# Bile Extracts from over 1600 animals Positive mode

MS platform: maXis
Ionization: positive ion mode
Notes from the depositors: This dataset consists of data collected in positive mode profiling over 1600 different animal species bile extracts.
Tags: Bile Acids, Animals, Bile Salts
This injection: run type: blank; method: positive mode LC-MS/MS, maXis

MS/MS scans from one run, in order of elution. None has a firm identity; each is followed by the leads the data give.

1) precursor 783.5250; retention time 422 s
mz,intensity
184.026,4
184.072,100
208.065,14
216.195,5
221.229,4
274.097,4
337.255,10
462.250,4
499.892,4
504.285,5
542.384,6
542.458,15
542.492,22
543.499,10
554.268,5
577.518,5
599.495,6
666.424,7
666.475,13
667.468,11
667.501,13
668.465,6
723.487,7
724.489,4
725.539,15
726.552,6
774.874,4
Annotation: Tentatively the lipid PC 34:6;O (C42H72NO9P, [M+NH4]+).
Fragment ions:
724.489 C40H71NO8P+ (loss of C2H5NO)
668.465 C37H67NO7P+
666.424 C40H61NO5P+
542.492 C36H64NO2+
542.458 C35H60NO3+
216.195 C12H26NO2+
184.072 C5H15NO4P+

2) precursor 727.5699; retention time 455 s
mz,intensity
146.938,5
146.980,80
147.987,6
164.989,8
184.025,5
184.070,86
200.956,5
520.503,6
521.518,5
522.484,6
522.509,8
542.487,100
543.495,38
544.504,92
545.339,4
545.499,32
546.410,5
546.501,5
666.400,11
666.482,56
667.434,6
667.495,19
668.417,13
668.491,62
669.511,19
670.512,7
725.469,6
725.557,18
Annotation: Likely formula C39H81N2O6P ([M+Na]+, ion C39H81N2NaO6P+).
Fragment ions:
545.499 C33H66N2NaO2+

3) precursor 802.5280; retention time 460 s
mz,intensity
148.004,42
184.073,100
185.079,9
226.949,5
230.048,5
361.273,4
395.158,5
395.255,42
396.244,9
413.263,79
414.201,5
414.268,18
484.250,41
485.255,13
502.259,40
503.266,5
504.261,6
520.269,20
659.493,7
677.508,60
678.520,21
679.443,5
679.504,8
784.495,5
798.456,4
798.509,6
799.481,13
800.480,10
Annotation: Composition C44H78NNaO8P+; not identified further. Class: Glycerophospholipids. This scan alone may not settle the call.
Fragment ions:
679.443 C42H64O5P+
502.259 C24H41NO8P+

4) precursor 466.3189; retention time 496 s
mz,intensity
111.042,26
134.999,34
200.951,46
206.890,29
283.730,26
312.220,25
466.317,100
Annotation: Tentative composition C26H44NO6+. Another ion of the same compound would help confirm this. Much of the strong signal is not assigned to this ion.

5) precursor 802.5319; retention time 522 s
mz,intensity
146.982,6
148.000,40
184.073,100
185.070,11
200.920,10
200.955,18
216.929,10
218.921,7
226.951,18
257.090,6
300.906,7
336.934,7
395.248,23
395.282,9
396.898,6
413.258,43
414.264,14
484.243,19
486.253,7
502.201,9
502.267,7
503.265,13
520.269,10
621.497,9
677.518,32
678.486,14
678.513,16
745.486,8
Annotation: Probably PC 38:8, C46H76NO8P, as [M+H]+. This scan alone may not settle the call.
Fragment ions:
745.486 C43H70O8P+ (loss of C3H7N)
678.486 C39H69NO6P+
677.518 C44H69O5+
484.243 C24H39NO7P+
184.073 C5H15NO4P+

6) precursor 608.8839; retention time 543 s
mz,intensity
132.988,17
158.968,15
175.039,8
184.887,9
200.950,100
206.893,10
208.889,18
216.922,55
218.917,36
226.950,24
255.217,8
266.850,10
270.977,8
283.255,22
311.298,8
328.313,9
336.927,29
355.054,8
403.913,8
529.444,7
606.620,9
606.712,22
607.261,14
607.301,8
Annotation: Reads as inorganic or metal-containing ion. This scan alone may not settle the call.

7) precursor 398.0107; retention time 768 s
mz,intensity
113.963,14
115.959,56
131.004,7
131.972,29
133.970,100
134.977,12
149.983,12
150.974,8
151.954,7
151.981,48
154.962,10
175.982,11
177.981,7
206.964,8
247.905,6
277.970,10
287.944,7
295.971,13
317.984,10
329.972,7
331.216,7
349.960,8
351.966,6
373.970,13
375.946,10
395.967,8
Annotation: Reads as inorganic or metal-containing ion.
